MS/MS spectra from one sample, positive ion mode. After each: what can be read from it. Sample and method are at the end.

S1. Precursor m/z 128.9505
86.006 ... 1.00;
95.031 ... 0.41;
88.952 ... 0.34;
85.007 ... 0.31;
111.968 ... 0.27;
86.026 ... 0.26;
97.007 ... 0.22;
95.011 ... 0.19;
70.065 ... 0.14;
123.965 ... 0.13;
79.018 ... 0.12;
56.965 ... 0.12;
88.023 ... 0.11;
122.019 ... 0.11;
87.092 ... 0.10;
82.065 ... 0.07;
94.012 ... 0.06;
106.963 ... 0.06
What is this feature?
No annotation. Elutes at 326 s.

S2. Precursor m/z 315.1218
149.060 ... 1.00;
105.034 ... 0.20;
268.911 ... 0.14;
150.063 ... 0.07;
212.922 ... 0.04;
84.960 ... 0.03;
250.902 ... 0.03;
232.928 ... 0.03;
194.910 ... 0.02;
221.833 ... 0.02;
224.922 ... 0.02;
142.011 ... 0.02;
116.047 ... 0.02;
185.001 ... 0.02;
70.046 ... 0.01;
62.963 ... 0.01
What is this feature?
[M+H]+ of C18H18O5; best candidate, uncertain: Diethylene glycol dibenzoate, O=C(OCCOCCOC(=O)c1ccccc1)c1ccccc1. Class: Benzene and substituted derivatives. (p = 0.50). Elutes at 405 s.
Structure candidates for C18H18O5 [M+H]+, most likely first: Diethylene glycol dibenzoate, O=C(OCCOCCOC(=O)c1ccccc1)c1ccccc1 50%; other 50%
Peaks: 105.034 C7H5O+; 149.060 C9H9O2+

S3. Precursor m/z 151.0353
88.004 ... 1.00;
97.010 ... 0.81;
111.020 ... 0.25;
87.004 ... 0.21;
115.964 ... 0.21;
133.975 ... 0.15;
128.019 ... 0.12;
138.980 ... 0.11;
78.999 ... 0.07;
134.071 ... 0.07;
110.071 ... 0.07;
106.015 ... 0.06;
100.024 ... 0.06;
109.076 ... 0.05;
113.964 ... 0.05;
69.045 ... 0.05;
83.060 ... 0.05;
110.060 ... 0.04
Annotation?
No confident match or formula. Elutes at 497 s.

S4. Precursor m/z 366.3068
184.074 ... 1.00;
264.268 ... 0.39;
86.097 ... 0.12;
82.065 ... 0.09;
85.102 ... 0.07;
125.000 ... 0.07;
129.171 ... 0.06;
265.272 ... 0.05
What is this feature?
No confident match or formula. Elutes at 503 s.

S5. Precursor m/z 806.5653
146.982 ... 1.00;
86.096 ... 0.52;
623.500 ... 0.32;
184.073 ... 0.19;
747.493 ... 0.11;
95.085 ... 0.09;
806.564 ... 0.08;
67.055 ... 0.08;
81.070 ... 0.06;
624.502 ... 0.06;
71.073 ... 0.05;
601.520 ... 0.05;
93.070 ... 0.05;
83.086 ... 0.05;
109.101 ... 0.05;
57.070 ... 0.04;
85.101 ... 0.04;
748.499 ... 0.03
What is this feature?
C44H82NNaO8P+; most likely C44H82NO8P as [M+Na]+. No structure assigned. (p = 0.83). Elutes at 506 s.
Peaks: 67.055 C5H7+; 81.070 C6H9+; 83.086 C6H11+; 86.096 C5H12N+; 93.070 C7H9+; 95.085 C7H11+; 109.101 C8H13+; 146.982 C2H5NaO4P+; 601.520 C39H69O4+; 747.493 C41H73NaO8P+; 806.564 precursor

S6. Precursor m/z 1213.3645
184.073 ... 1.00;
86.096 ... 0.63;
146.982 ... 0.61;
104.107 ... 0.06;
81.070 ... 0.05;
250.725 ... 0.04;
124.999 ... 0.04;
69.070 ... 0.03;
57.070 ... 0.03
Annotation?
Unassigned. Elutes at 536 s.

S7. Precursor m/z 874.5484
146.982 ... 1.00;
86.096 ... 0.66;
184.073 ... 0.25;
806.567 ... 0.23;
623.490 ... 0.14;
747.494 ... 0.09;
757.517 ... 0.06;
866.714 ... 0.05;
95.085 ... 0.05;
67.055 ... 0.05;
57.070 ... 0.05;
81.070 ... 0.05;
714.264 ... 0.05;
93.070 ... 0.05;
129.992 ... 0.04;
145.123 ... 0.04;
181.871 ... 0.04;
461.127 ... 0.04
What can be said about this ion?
No confident match or formula. Elutes at 536 s.

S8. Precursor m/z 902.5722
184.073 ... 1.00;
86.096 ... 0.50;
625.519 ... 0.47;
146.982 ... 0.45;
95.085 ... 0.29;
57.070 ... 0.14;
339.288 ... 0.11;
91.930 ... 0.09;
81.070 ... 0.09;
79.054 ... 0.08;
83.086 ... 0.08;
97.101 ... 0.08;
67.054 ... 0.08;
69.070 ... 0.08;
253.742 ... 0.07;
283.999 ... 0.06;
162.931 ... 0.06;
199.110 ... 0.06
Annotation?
No annotation. Elutes at 539 s.

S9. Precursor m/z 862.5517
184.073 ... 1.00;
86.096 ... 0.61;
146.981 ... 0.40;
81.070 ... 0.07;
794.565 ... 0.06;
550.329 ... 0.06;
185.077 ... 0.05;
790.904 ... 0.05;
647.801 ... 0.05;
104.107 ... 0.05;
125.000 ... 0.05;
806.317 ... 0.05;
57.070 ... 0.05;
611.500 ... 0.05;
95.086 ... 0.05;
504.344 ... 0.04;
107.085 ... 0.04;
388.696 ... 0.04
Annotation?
Not annotated. Elutes at 548 s.

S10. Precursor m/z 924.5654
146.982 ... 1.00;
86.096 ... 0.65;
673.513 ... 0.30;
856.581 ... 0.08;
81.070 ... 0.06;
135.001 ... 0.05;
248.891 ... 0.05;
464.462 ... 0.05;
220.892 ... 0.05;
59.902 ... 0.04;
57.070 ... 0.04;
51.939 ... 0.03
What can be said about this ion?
Not annotated. Elutes at 556 s.

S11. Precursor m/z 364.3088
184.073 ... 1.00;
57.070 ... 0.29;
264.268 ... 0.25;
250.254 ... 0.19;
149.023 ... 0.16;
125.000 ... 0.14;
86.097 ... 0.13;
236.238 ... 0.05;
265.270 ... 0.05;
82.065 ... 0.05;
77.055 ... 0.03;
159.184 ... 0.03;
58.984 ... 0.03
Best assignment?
No annotation. Elutes at 566 s.

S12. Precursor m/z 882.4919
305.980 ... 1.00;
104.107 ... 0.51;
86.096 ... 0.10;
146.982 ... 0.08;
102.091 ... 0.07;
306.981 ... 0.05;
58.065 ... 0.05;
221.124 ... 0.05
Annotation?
No confident match or formula. Elutes at 610 s.

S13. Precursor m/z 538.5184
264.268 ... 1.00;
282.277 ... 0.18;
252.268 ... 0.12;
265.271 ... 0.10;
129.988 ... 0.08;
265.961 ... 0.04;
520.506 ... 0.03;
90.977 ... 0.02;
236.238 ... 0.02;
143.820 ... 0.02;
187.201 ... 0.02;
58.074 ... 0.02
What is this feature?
Best ion formula, uncertain: C34H68NO3+. The call may need more than this one scan. (p = 0.74). Elutes at 677 s.
Peaks: 252.268 C17H34N+; 264.268 C18H34N+

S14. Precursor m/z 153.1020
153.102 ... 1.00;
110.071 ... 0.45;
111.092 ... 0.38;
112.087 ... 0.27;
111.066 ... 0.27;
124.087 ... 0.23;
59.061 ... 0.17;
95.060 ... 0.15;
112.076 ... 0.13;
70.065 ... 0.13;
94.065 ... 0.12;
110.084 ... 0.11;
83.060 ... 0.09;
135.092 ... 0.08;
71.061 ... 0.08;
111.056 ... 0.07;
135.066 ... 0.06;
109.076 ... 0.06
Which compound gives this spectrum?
Best ion formula, uncertain: C8H13N2O+. (p = 0.56). Elutes at 767 s.
Peaks: 59.061 C2H7N2+; 70.065 C4H8N+; 71.061 C3H7N2+; 83.060 C4H7N2+; 94.065 C6H8N+; 95.060 C5H7N2+; 109.076 C6H9N2+; 111.056 C5H7N2O+; 111.092 C6H11N2+; 112.076 C6H10NO+; 135.092 C8H11N2+; 153.102 precursor

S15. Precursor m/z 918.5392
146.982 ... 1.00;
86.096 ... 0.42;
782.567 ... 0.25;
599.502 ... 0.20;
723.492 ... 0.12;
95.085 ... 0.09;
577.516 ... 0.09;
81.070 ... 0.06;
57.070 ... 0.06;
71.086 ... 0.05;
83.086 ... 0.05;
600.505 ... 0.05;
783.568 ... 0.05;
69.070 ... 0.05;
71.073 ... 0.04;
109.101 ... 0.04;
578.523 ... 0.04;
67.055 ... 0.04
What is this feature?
No annotation. Elutes at 769 s.

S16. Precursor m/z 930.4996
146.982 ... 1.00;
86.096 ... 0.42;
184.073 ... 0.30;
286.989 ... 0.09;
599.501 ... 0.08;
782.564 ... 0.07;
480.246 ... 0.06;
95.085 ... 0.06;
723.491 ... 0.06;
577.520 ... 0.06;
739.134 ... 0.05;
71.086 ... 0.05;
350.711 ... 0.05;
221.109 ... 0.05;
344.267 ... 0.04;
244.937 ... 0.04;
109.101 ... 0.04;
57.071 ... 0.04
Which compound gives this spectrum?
Unknown. Elutes at 775 s.

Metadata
Source: Homo sapiens
MS platform: Q Exactive
Run details: extract: 80% ethanol; dose: dilution factor 25; material: serum (NIST SRM 1950); method: Kinetex 1.3 um C18
Study: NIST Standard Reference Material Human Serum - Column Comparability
